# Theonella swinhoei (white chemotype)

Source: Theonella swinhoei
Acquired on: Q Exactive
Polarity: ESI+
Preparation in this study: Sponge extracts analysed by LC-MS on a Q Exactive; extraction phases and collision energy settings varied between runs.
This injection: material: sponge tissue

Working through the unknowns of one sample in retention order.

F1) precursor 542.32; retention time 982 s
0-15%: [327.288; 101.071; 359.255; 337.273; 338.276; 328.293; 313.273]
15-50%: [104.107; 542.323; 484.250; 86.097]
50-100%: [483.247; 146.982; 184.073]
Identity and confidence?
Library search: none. No confident formula. Low-mass fragments fit 104.107 C5H14NO+, 101.071 C4H9N2O+, 86.097 C5H12N+. Possible markers: 104.107 (choline).

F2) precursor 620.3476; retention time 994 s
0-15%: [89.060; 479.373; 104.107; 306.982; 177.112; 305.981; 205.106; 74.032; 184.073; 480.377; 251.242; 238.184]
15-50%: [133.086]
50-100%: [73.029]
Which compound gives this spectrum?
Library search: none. No confident formula. Low-mass fragments fit 133.086 C6H13O3+, 104.107 C5H14NO+, 89.060 C4H9O2+, 73.029 C3H5O2+. Possible markers: 133.086 (polyethylene glycol unit).

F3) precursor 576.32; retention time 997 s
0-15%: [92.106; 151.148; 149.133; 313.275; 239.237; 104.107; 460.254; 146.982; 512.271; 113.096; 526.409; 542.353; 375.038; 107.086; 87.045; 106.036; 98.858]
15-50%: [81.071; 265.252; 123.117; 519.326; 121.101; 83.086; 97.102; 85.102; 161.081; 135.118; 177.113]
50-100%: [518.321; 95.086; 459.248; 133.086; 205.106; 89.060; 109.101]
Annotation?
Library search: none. No confident formula. Low-mass fragments fit 149.133 C11H17+, 135.118 C10H15+, 133.086 C6H13O3+, 123.117 C9H15+, 121.101 C9H13+, 113.096 C7H13O+, 109.101 C8H13+, 107.086 C8H11+, 104.107 C5H14NO+, 97.102 C7H13+, 95.086 C7H11+, 89.060 C4H9O2+, 87.045 C4H7O2+, 85.102 C6H13+, 83.086 C6H11+, 81.071 C6H9+. Possible markers: 133.086 (polyethylene glycol unit), 89.060 (polyethylene glycol unit).

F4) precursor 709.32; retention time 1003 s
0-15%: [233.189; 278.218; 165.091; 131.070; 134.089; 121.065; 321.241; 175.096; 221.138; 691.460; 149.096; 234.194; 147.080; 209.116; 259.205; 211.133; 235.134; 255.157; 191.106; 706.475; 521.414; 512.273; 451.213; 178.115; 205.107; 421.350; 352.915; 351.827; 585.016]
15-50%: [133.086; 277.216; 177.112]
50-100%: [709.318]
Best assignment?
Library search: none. No confident formula. Low-mass fragments fit 133.086 C6H13O3+, 121.065 C8H9O+. Possible markers: 133.086 (polyethylene glycol unit).

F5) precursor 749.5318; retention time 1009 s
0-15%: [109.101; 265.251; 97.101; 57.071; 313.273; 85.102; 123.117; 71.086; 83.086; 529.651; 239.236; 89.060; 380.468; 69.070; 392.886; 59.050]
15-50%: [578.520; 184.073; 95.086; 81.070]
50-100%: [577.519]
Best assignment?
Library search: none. No confident formula. Low-mass fragments fit 109.101 C8H13+, 97.101 C7H13+, 95.086 C7H11+, 89.060 C4H9O2+, 85.102 C6H13+, 83.086 C6H11+, 81.070 C6H9+, 69.070 C5H9+.

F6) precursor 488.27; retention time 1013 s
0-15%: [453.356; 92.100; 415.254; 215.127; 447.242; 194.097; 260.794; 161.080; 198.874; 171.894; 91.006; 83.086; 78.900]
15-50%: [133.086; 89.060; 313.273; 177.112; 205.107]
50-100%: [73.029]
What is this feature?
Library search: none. No confident formula. Low-mass fragments fit 89.060 C4H9O2+, 73.029 C3H5O2+. Possible markers: 89.060 (polyethylene glycol unit).

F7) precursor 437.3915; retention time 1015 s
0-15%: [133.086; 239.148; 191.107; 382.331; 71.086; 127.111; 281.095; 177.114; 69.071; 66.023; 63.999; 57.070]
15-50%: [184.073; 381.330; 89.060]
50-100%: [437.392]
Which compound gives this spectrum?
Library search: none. No confident formula. Low-mass fragments fit 133.086 C6H13O3+, 89.060 C4H9O2+, 57.070 C4H9+. Possible markers: 133.086 (polyethylene glycol unit), 89.060 (polyethylene glycol unit).

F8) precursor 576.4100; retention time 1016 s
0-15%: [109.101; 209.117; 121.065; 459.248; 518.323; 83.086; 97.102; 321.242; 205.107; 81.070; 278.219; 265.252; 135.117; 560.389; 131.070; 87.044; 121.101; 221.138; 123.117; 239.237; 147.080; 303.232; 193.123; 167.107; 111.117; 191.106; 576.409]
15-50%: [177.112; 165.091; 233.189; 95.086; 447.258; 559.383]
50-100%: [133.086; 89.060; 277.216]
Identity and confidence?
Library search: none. No confident formula. Low-mass fragments fit 135.117 C10H15+, 133.086 C6H13O3+, 131.070 C6H11O3+, 123.117 C9H15+, 121.101 C9H13+, 121.065 C8H9O+, 109.101 C8H13+, 97.102 C7H13+, 95.086 C7H11+, 89.060 C4H9O2+, 87.044 C4H7O2+, 83.086 C6H11+, 81.070 C6H9+. Possible markers: 133.086 (polyethylene glycol unit), 89.060 (polyethylene glycol unit).

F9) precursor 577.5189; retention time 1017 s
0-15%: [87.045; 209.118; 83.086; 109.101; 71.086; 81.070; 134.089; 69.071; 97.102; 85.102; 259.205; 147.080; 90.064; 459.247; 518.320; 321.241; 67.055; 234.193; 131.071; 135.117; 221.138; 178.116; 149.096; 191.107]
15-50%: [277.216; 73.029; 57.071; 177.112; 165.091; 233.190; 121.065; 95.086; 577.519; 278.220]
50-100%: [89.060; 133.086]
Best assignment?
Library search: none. No confident formula. Low-mass fragments fit 147.080 C10H11O+, 133.086 C6H13O3+, 131.071 C6H11O3+, 121.065 C8H9O+, 109.101 C8H13+, 97.102 C7H13+, 95.086 C7H11+, 89.060 C4H9O2+, 87.045 C4H7O2+, 85.102 C6H13+, 83.086 C6H11+, 81.070 C6H9+, 73.029 C3H5O2+, 71.086 C5H11+, 69.071 C5H9+, 67.055 C5H7+. Possible markers: 133.086 (polyethylene glycol unit), 89.060 (polyethylene glycol unit).

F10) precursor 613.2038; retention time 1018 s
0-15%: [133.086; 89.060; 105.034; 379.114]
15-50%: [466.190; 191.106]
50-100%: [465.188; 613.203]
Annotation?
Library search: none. No confident formula. Low-mass fragments fit 133.086 C6H13O3+, 89.060 C4H9O2+.

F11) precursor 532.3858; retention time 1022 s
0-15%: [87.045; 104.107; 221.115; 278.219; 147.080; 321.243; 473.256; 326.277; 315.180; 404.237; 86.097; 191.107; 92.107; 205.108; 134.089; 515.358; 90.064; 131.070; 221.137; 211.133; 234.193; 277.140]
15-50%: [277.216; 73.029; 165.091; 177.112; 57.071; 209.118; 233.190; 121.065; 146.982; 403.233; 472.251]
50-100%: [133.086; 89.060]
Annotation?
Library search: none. No confident formula. Low-mass fragments fit 147.080 C10H11O+, 133.086 C6H13O3+, 121.065 C8H9O+, 104.107 C5H14NO+, 89.060 C4H9O2+, 87.045 C4H7O2+, 73.029 C3H5O2+. Possible markers: 133.086 (polyethylene glycol unit), 89.060 (polyethylene glycol unit).

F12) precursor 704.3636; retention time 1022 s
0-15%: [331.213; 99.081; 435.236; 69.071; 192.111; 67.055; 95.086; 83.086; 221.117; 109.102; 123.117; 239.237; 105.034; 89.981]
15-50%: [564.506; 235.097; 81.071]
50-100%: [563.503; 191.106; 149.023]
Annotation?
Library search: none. No confident formula. Low-mass fragments fit 149.023 C8H5O3+, 123.117 C9H15+, 99.081 C6H11O+, 95.086 C7H11+, 83.086 C6H11+, 81.071 C6H9+, 67.055 C5H7+. Possible markers: 149.023 (phthalate).

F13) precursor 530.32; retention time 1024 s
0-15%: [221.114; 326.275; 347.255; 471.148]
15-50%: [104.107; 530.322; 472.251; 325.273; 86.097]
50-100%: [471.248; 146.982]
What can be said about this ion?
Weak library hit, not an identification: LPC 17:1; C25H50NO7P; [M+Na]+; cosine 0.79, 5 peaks. No confident formula. Low-mass fragments fit 104.107 C5H14NO+, 86.097 C5H12N+. Possible markers: 104.107 (choline), 86.097 (leucine or isoleucine immonium).

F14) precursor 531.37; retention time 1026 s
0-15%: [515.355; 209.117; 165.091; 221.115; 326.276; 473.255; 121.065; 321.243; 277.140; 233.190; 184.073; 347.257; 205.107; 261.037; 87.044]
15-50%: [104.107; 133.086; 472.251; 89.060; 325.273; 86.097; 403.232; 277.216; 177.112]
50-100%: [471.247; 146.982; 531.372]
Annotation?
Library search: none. No confident formula. Low-mass fragments fit 133.086 C6H13O3+, 121.065 C8H9O+, 104.107 C5H14NO+, 89.060 C4H9O2+, 86.097 C5H12N+. Possible markers: 133.086 (polyethylene glycol unit), 104.107 (choline), 89.060 (polyethylene glycol unit).

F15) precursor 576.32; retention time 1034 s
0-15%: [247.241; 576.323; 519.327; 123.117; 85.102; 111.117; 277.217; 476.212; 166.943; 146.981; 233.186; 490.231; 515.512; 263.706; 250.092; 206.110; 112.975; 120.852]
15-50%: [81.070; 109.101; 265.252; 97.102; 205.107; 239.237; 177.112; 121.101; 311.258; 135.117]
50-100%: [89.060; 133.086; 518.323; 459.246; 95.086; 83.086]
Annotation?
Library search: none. No confident formula. Low-mass fragments fit 133.086 C6H13O3+, 123.117 C9H15+, 111.117 C8H15+, 109.101 C8H13+, 97.102 C7H13+, 95.086 C7H11+, 89.060 C4H9O2+, 85.102 C6H13+, 83.086 C6H11+, 81.070 C6H9+. Possible markers: 133.086 (polyethylene glycol unit), 89.060 (polyethylene glycol unit).

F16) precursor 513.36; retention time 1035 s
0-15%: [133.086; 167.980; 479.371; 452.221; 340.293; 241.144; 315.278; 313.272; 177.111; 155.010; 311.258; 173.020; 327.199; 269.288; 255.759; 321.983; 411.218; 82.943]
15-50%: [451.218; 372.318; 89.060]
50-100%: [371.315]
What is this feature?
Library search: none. No confident formula. Low-mass fragments fit 133.086 C6H13O3+, 89.060 C4H9O2+. Possible markers: 89.060 (polyethylene glycol unit).
